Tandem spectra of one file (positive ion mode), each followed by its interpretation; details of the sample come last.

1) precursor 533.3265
70.0655 / 6 [C4H8N+],
86.0967 / 8 [C5H12N+],
89.0600 / 9,
120.0809 / 8 [C8H10N+],
126.0221 / 100 [C2H8NO3S+],
133.0863 / 6,
159.1169 / 10 [C12H15+],
161.1327 / 8 [C12H17+],
180.1022 / 18 [C10H14NO2+],
319.2420 / 7,
337.2505 / 15,
355.2620 / 8 [C24H35O2+],
447.2427 / 7 [C22H39O7S+],
462.2670 / 19 [C26H40NO4S+],
463.2716 / 6,
479.2675 / 7,
480.2781 / 30 [C26H42NO5S+],
481.2798 / 10
Identity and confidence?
[M+NH4]+ of C26H45NO7S; a weak lead is taurohyocholic acid, CC(CCC(=O)NCCS(=O)(=O)O)C1CCC2C3C(O)C(O)C4CC(O)CCC4(C)C3CCC12C or something close to it. Likely class: Steroids and steroid derivatives. Eluted at 3.2 min.
Candidates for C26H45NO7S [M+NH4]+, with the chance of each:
taurohyocholic acid, CC(CCC(=O)NCCS(=O)(=O)O)C1CCC2C3C(O)C(O)C4CC(O)CCC4(C)C3CCC12C (0.18)
CC(CCC(=O)NCCS(=O)(=O)O)C1CCC2C3(O)CCC4CC(O)CCC4(C)C3CC(O)C12C (0.09)
not listed (0.73)

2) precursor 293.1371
69.0703 / 9 [C5H9+],
81.0702 / 12 [C6H9+],
93.0700 / 8 [C7H9+],
95.0858 / 9 [C7H11+],
105.0701 / 9 [C8H9+],
107.0857 / 29 [C8H11+],
109.1013 / 13 [C8H13+],
119.0858 / 7 [C9H11+],
125.0964 / 9 [C8H13O+],
135.0805 / 26 [C9H11O+],
153.0912 / 100 [C9H13O2+],
154.0946 / 10,
168.1021 / 9,
229.1229 / 8 [C15H17O2+],
229.1584 / 9,
275.1262 / 18,
275.2004 / 8,
293.1363 / 42 [C16H21O5+ (precursor)]
What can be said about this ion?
C16H21O5+; most likely C16H20O5 as [M+H]+. No structure assigned. Eluted at 3.1 min.

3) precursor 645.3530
70.0657 / 9 [C4H8N+],
72.0812 / 6 [C4H10N+],
83.0858 / 6 [C6H11+],
86.0966 / 14 [C5H12N+],
126.0914 / 9 [C7H12NO+],
159.0922 / 7 [C10H11N2+],
180.1022 / 9 [C10H14NO2+],
196.0970 / 7 [C10H14NO3+],
292.1176 / 11 [C15H18NO5+],
299.1393 / 5 [C17H19N2O3+],
359.1613 / 14 [C19H23N2O5+],
377.1714 / 100 [C19H25N2O6+],
378.1748 / 23,
466.2346 / 13 [C26H32N3O5+],
484.2446 / 13 [C26H34N3O6+],
502.2560 / 54 [C26H36N3O7+],
503.2581 / 13,
591.3156 / 5
Best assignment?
C33H49N4O9+; most likely C33H48N4O9 as [M+H]+. No structure assigned. Eluted at 3.2 min.

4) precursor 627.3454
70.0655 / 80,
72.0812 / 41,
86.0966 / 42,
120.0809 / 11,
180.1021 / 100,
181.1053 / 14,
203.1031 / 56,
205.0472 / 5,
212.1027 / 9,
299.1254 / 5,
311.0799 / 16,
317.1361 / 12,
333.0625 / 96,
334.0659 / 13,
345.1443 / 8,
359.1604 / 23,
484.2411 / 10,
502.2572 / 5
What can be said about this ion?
By mass alone: 120.0809 C8H10N+, 86.0966 C5H12N+, 72.0812 C4H10N+, 70.0655 C4H8N+. Commonly read as 86.0966 (leucine or isoleucine immonium), 70.0655 (proline immonium), though other structures fit. Eluted at 3.1 min.

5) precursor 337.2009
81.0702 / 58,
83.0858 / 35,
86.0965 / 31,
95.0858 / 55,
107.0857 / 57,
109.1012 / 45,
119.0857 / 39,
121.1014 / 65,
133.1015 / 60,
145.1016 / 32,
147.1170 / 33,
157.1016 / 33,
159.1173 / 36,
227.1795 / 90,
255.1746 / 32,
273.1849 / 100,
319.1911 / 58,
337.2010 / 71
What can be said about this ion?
Mass differences fit H2O to 319.1911, CH2O2 + H2O to 273.1849. By mass alone: 159.1173 C12H15+, 157.1016 C12H13+, 147.1170 C11H15+, 145.1016 C11H13+, 133.1015 C10H13+, 121.1014 C9H13+, 119.0857 C9H11+, 109.1012 C8H13+, 107.0857 C8H11+, 95.0858 C7H11+, 86.0965 C5H12N+, 83.0858 C6H11+, 81.0702 C6H9+. Commonly read as 86.0965 (leucine or isoleucine immonium), though other structures fit. Eluted at 3.1 min.

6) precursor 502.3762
81.0701 / 23 [C6H9+],
86.0966 / 24,
89.0594 / 17,
109.1013 / 36 [C8H13+],
119.0849 / 17 [C9H11+],
180.1024 / 35 [C10H14NO2+],
209.1046 / 40 [C11H15NO3+•],
210.1102 / 15,
333.1803 / 58,
345.1454 / 29,
377.2842 / 61,
378.2859 / 17,
395.2950 / 100,
396.2999 / 32,
413.3051 / 77 [C27H41O3+],
414.3100 / 25,
431.3158 / 50 [C27H43O4+],
485.2844 / 17
Annotation?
Tentative composition C27H52NO7+. Likely class: Steroids and steroid derivatives. This scan alone may not settle the call. Eluted at 3.2 min.

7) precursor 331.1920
81.0702 / 42 [C6H9+],
95.0857 / 33 [C7H11+],
107.0859 / 32 [C8H11+],
119.0856 / 31 [C9H11+],
121.1011 / 34 [C9H13+],
133.1015 / 29 [C10H13+],
145.1013 / 25 [C11H13+],
147.1171 / 28 [C11H15+],
149.0603 / 27 [C9H9O2+],
159.1170 / 41 [C12H15+],
197.1328 / 27 [C15H17+],
203.1069 / 30 [C13H15O2+],
209.1330 / 24 [C16H17+],
239.1793 / 35 [C18H23+],
267.1750 / 76 [C19H23O+],
285.1848 / 100 [C19H25O2+],
313.1795 / 30 [C20H25O3+],
331.1913 / 69 [C20H27O4+ (precursor)]
Best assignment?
C20H27O4+; most likely C20H26O4 as [M+H]+. No structure assigned. Eluted at 3.2 min.
Candidates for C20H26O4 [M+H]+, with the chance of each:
15-Hydroxy-7-oxodehydroabietic acid, CC(C)(O)c1ccc2c(c1)C(=O)CC1C(C)(C(=O)O)CCCC21C (0.33)
C=C1C(=O)C23CCC4C(C)(C(=O)O)CCCC4(C)C2=CCC1(O)C3 (0.09)
C=C(CO)c1ccc2c(c1)C(O)CC1C(C)(C(=O)O)CCCC21C (0.07)
C=C1C(=O)C23CC1CC=C2C1(C)CCCC(C)(C(=O)O)C1C(O)C3 (0.04)
not listed (0.47)

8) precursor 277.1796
95.0856 / 7 [C7H11+],
97.0649 / 9 [C6H9O+],
109.0649 / 22 [C7H9O+],
111.0806 / 6 [C7H11O+],
121.0649 / 5 [C8H9O+],
121.1013 / 26 [C9H13+],
123.0805 / 43 [C8H11O+],
131.0856 / 6 [C10H11+],
139.1119 / 10 [C9H15O+],
149.0963 / 7 [C10H13O+],
157.1014 / 5 [C12H13+],
167.1068 / 6 [C10H15O2+],
173.1326 / 8 [C13H17+],
213.1640 / 23 [C16H21+],
214.1672 / 5,
231.1746 / 56 [C16H23O+],
232.1780 / 12,
277.1796 / 100 [C17H25O3+ (precursor)]
Identity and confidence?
Tentatively 13-Keto-8(14)-Podocarpen-18-oic acid, CC1(C(=O)O)CCCC2(C)C3CCC(=O)C=C3CCC12 (C17H24O3, [M+H]+). Eluted at 3.2 min.
Candidates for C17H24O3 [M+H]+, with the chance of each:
13-Keto-8(14)-Podocarpen-18-oic acid, CC1(C(=O)O)CCCC2(C)C3CCC(=O)C=C3CCC12 (0.61)
CC1(C(=O)O)CCC2C(CCC3=CC(=O)CCC32C)C1 (0.04)
CC(C)=C1CC(C)(C(=O)O)C23CCCC12CC(=O)CC3 (0.03)
not listed (0.32)

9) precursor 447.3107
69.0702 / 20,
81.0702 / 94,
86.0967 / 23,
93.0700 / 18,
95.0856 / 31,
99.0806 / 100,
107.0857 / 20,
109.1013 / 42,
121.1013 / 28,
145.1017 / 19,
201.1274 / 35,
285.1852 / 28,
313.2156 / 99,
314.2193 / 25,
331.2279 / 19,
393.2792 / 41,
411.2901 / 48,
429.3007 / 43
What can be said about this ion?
Mass differences fit H2O to 429.3007, 2 H2O to 411.2901, 3 H2O to 393.2792. By mass alone: 145.1017 C11H13+, 121.1013 C9H13+, 109.1013 C8H13+, 107.0857 C8H11+, 95.0856 C7H11+, 93.0700 C7H9+, 86.0967 C5H12N+, 81.0702 C6H9+, 69.0702 C5H9+. Commonly read as 86.0967 (leucine or isoleucine immonium), though other structures fit. Eluted at 3.1 min.

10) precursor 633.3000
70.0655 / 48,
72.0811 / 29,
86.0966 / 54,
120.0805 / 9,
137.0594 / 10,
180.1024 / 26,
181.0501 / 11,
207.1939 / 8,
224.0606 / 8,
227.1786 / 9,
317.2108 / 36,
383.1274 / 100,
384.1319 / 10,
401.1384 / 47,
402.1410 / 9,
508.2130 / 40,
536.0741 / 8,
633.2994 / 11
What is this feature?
By mass alone: 120.0805 C8H10N+, 86.0966 C5H12N+, 72.0811 C4H10N+, 70.0655 C4H8N+. Commonly read as 86.0966 (leucine or isoleucine immonium), 70.0655 (proline immonium), though other structures fit. Eluted at 3.3 min.

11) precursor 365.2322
81.0701 / 26 [C6H9+],
93.0700 / 25 [C7H9+],
95.0857 / 26 [C7H11+],
105.0700 / 28 [C8H9+],
107.0856 / 34 [C8H11+],
109.1014 / 20 [C8H13+],
131.0856 / 23 [C10H11+],
133.1013 / 25 [C10H13+],
145.1013 / 28 [C11H13+],
147.1170 / 43 [C11H15+],
159.1171 / 22 [C12H15+],
269.1899 / 31 [C19H25O+],
295.2052 / 38,
313.2155 / 52,
319.2267 / 25 [C20H31O3+],
331.2264 / 61,
349.2381 / 100,
350.2416 / 29
Identity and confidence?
The ion is C21H33O5+. Eluted at 3.2 min.

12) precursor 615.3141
86.0965 / 4,
146.0579 / 12 [C7H9NNaO+],
148.0735 / 18 [C7H11NNaO+],
158.0941 / 6 [C9H13NNa+],
190.0842 / 39 [C9H13NNaO2+],
202.0840 / 85 [C10H13NNaO2+],
203.0869 / 8,
263.0888 / 6 [C12H16NaO5+],
313.1520 / 14,
315.1676 / 12,
319.1880 / 100,
320.1913 / 16,
325.1509 / 10,
327.1684 / 8,
367.1644 / 7,
490.2325 / 10,
492.2467 / 8,
615.3156 / 27 [C33H44N4NaO6+ (precursor)]
Best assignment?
C33H44N4NaO6+; most likely C33H44N4O6 as [M+Na]+. No structure assigned. Eluted at 3.2 min.
Candidates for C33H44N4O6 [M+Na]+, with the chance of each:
Urobilinogen, CCC1=C(C)C(Cc2[nH]c(Cc3[nH]c(CC4NC(=O)C(C)=C4CC)c(C)c3CCC(=O)O)c(CCC(=O)O)c2C)NC1=O (0.50)
CCC1=C(C)C(Cc2[nH]c(Cc3[nH]c(CC4NC(=O)C(CC)=C4C)c(C)c3CCC(=O)O)c(CCC(=O)O)c2C)NC1=O (0.06)
not listed (0.44)

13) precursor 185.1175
55.0548 / 33 [C4H7+],
57.0704 / 7 [C4H9+],
67.0547 / 19 [C5H7+],
69.0703 / 100 [C5H9+],
79.0545 / 24 [C6H7+],
81.0702 / 54 [C6H9+],
83.0494 / 18 [C5H7O+],
84.9599 / 24,
93.0700 / 68 [C7H9+],
95.0857 / 32 [C7H11+],
97.0649 / 32 [C6H9O+],
97.1013 / 51 [C7H13+],
107.0857 / 9 [C8H11+],
111.1170 / 11 [C8H15+],
121.1013 / 69 [C9H13+],
122.1047 / 8,
139.1119 / 32 [C9H15O+],
143.9970 / 6
What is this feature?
C10H17O3+; most likely C10H16O3 as [M+H]+. No structure assigned. Eluted at 3.2 min.
Candidates, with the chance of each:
Sebacic acid, O=C(O)CCCCCCCCC(=O)O as [M+H-H2O]+ (0.18)
oxacycloundecane-2,11-dione, O=C1CCCCCCCCC(=O)O1 as [M+H]+ (0.03)
not listed (0.79)

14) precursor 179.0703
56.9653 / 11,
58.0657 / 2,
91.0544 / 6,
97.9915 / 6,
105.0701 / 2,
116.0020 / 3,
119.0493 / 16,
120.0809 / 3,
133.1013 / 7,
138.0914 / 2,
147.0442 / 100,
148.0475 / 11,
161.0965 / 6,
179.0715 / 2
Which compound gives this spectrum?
Mass differences fit CH4O to 147.0442, C2H4O2 to 119.0493. Candidate ion formulas, none certain: C10H11O3+ 0.51. If right, neutral C10H10O3, [M+H]+. Assuming C10H11O3+: assigned ions: 147.0442 C9H7O2+, 119.0493 C8H7O+, 91.0544 C7H7+. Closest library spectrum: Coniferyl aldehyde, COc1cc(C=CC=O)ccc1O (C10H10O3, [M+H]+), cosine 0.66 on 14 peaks; too weak to name it. Eluted at 3.3 min.

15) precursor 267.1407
56.9654 / 2,
95.0857 / 2,
105.0337 / 6 [C7H5O+],
107.0493 / 100 [C7H7O+],
108.0526 / 7,
121.0649 / 11 [C8H9O+],
133.0650 / 32 [C9H9O+],
134.0682 / 3,
135.0804 / 5 [C9H11O+],
147.0807 / 23 [C10H11O+],
148.0838 / 2,
159.0807 / 18 [C11H11O+],
160.0841 / 3,
173.0964 / 7 [C12H13O+],
223.1310 / 16,
224.1333 / 2,
240.1595 / 3,
267.1379 / 26 [C18H19O2+ (precursor)]
What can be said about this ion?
Tentative composition C18H19O2+. Eluted at 3.1 min.
Candidates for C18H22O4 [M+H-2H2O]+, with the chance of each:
Enterodiol, OCC(Cc1cccc(O)c1)C(CO)Cc1cccc(O)c1 (0.20)
not listed (0.80)

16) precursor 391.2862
57.0704 / 11 [C4H9+],
71.0859 / 16 [C5H11+],
81.0702 / 17 [C6H9+],
93.0700 / 12 [C7H9+],
95.0856 / 10 [C7H11+],
105.0698 / 13 [C8H9+],
107.0857 / 16 [C8H11+],
121.1010 / 13 [C9H13+],
145.1011 / 12 [C11H13+],
147.1171 / 12 [C11H15+],
149.0236 / 100 [C8H5O3+],
159.1170 / 20 [C12H15+],
161.1330 / 13 [C12H17+],
199.1486 / 14 [C15H19+],
355.2638 / 99 [C24H35O2+],
356.2673 / 32,
373.2751 / 24 [C24H37O3+],
374.2776 / 10
Which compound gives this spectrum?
[M+H-H2O]+ of C24H40O5; a weak lead is cholic acid, CC(CCC(=O)O)C1CCC2C3C(O)CC4CC(O)CCC4(C)C3CC(O)C12C or something close to it. Likely class: Steroids and steroid derivatives. Eluted at 3.3 min.
Candidates, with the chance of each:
3alpha,12beta-Dihydroxy-5beta-chol-9(11)-en-24-oic Acid, CC(CCC(=O)O)C1CCC2C3CCC4CC(O)CCC4(C)C3=CC(O)C12C as [M+H]+ (0.14)
3beta-Hydroxy-11-oxo-5beta-cholan-24-oic Acid, CC(CCC(=O)O)C1CCC2C3CCC4CC(O)CCC4(C)C3C(=O)CC12C as [M+H]+ (0.04)
CC(CCC(=O)O)C1CCC2C3C(O)CC4CC(O)CCC4(C)C3C(O)CC12C as [M+H-H2O]+ (0.04)
cholic acid, CC(CCC(=O)O)C1CCC2C3C(O)CC4CC(O)CCC4(C)C3CC(O)C12C as [M+H-H2O]+ (0.03)
not listed (0.75)

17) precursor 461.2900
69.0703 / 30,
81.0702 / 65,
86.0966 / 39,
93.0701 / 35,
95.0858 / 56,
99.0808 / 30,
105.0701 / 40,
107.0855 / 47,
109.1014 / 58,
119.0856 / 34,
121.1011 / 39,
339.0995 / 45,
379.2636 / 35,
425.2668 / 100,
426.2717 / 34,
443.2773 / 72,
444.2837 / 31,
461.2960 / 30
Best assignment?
By mass alone: 121.1011 C9H13+, 119.0856 C9H11+, 109.1014 C8H13+, 107.0855 C8H11+, 105.0701 C8H9+, 99.0808 C6H11O+, 95.0858 C7H11+, 93.0701 C7H9+, 86.0966 C5H12N+, 81.0702 C6H9+, 69.0703 C5H9+. Commonly read as 86.0966 (leucine or isoleucine immonium), though other structures fit. Eluted at 3.2 min.

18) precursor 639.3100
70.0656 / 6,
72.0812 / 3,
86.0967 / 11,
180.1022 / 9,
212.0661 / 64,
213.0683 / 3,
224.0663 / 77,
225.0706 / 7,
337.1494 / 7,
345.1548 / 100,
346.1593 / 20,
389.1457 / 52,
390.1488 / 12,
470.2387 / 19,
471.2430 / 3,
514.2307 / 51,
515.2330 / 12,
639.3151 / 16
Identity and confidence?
By mass alone: 86.0967 C5H12N+, 70.0656 C4H8N+. Eluted at 3.3 min.

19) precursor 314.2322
81.0701 / 20 [C6H9+],
95.0857 / 16 [C7H11+],
107.0857 / 14 [C8H11+],
109.1013 / 13 [C8H13+],
123.0441 / 12 [C7H7O2+],
133.1013 / 16 [C10H13+],
149.0601 / 15 [C9H9O2+],
159.1171 / 29 [C12H15+],
215.1799 / 100 [C16H23+],
216.1832 / 22,
233.1901 / 26 [C16H25O+],
243.1746 / 21 [C17H23O+],
251.1822 / 14,
261.1849 / 87 [C17H25O2+],
262.1887 / 19,
269.1901 / 29,
279.1945 / 54 [C17H27O3+],
297.2209 / 12
What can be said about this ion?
C17H32NO4+; most likely C17H28O4 as [M+NH4]+. No structure assigned. Eluted at 3.3 min.

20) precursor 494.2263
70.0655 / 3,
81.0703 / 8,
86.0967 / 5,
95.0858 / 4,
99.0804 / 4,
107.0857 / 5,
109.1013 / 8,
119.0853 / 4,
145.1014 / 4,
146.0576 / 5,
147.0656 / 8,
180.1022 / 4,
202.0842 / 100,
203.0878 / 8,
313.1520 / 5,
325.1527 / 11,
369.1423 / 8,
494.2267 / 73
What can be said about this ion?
By mass alone: 109.1013 C8H13+, 107.0857 C8H11+, 81.0703 C6H9+. Eluted at 3.2 min.

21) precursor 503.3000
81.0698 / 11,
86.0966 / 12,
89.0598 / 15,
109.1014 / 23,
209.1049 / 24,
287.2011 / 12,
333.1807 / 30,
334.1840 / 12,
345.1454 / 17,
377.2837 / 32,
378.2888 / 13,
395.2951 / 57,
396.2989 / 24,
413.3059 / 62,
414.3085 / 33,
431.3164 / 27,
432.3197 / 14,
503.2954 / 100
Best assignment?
By mass alone: 109.1014 C8H13+, 89.0598 C4H9O2+, 86.0966 C5H12N+, 81.0698 C6H9+. Commonly read as 89.0598 (polyethylene glycol unit), 86.0966 (leucine or isoleucine immonium), though other structures fit. Eluted at 3.2 min.

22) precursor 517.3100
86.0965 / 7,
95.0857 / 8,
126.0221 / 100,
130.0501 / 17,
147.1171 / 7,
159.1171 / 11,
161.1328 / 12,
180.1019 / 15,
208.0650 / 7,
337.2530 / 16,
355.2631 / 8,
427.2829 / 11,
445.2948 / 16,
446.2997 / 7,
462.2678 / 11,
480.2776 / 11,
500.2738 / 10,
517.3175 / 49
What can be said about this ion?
By mass alone: 161.1328 C12H17+, 159.1171 C12H15+, 147.1171 C11H15+, 130.0501 C5H8NO3+, 95.0857 C7H11+, 86.0965 C5H12N+. Eluted at 3.2 min.

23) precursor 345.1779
60.0449 / 3,
70.0655 / 3,
81.0700 / 2,
86.0966 / 3,
93.0701 / 2,
95.0856 / 2,
107.0856 / 2,
119.0858 / 2,
133.1010 / 2,
145.1013 / 2,
148.0734 / 23,
184.0735 / 3,
202.0840 / 100,
203.0875 / 11,
283.1776 / 3,
291.1934 / 2,
327.1678 / 21 [C14H23N4O5+],
328.1719 / 5
Which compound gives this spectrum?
Tentative composition C14H25N4O6+. Possibly formed in the source. Eluted at 3.1 min.

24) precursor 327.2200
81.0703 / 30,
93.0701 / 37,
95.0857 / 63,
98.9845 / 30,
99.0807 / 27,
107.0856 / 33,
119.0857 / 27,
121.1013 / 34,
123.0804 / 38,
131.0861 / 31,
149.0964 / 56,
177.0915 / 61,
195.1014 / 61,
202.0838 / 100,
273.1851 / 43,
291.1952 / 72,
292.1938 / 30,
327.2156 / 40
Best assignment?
By mass alone: 121.1013 C9H13+, 119.0857 C9H11+, 107.0856 C8H11+, 95.0857 C7H11+, 93.0701 C7H9+, 81.0703 C6H9+. Eluted at 3.3 min.

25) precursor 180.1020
56.9654 / 13,
93.0699 / 1 [C7H9+],
97.9915 / 7,
105.0337 / 2 [C7H5O+],
110.0965 / 2 [C7H12N+],
111.9686 / 2,
116.0022 / 4,
116.9720 / 2,
119.0856 / 1 [C9H11+],
120.0809 / 9 [C8H10N+],
121.0890 / 5 [C8H11N+•],
121.1015 / 2 [C9H13+],
134.0967 / 2 [C9H12N+],
135.1170 / 2,
136.1126 / 3 [C9H14N+],
138.0916 / 12 [C8H12NO+],
162.0918 / 5 [C10H12NO+],
180.1022 / 100 [C10H14NO2+ (precursor)]
What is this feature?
The ion is C10H14NO2+. Possibly formed in the source. Eluted at 3.1 min.

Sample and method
Source: Rattus norvegicus
MS platform: Q Exactive
This injection: material: feces
Title: ONR RatStudy
